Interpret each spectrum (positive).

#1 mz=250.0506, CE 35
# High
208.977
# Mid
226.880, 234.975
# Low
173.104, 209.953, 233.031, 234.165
Reads as inorganic or metal-containing ion. This scan alone may not settle the call. RT 12.8 min.

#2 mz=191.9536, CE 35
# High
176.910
Reads as inorganic or metal-containing ion. RT 12.8 min.

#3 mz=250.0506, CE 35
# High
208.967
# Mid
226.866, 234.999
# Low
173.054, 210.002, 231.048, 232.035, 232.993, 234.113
Reads as inorganic or metal-containing ion. This scan alone may not settle the call. RT 12.9 min.

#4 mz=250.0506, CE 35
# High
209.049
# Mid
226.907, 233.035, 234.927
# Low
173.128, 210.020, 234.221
Reads as inorganic or metal-containing ion. This scan alone may not settle the call. RT 12.9 min.

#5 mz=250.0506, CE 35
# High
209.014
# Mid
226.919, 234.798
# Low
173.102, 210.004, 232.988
Reads as inorganic or metal-containing ion. This scan alone may not settle the call. RT 12.9 min.

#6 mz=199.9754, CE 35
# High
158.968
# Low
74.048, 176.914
Reads as inorganic or metal-containing ion. RT 13.0 min.

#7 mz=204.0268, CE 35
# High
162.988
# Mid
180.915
Reads as inorganic or metal-containing ion. RT 13.0 min.

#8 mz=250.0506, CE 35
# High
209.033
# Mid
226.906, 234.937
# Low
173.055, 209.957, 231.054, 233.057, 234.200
Reads as inorganic or metal-containing ion. This scan alone may not settle the call. RT 13.0 min.

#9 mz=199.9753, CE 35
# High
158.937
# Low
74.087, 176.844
Reads as inorganic or metal-containing ion. RT 13.0 min.

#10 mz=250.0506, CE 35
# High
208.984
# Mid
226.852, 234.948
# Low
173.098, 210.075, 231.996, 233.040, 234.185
Reads as inorganic or metal-containing ion. This scan alone may not settle the call. RT 13.0 min.

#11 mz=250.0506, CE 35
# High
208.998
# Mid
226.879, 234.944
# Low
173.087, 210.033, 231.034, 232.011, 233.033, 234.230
Reads as inorganic or metal-containing ion. This scan alone may not settle the call. RT 13.1 min.

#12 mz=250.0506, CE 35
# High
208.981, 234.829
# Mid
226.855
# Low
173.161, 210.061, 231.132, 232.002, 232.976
Reads as inorganic or metal-containing ion. This scan alone may not settle the call. RT 13.2 min.

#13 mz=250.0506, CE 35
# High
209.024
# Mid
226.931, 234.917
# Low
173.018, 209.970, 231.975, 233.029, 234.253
Reads as inorganic or metal-containing ion. This scan alone may not settle the call. RT 13.2 min.

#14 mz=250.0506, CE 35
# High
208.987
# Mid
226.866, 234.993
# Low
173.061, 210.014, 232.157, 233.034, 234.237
Reads as inorganic or metal-containing ion. This scan alone may not settle the call. RT 13.3 min.

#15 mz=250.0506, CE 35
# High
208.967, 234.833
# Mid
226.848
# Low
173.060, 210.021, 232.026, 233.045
Reads as inorganic or metal-containing ion. This scan alone may not settle the call. RT 13.3 min.

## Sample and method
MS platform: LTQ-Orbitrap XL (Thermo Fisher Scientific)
Sample metadata: blank or medium control
Project: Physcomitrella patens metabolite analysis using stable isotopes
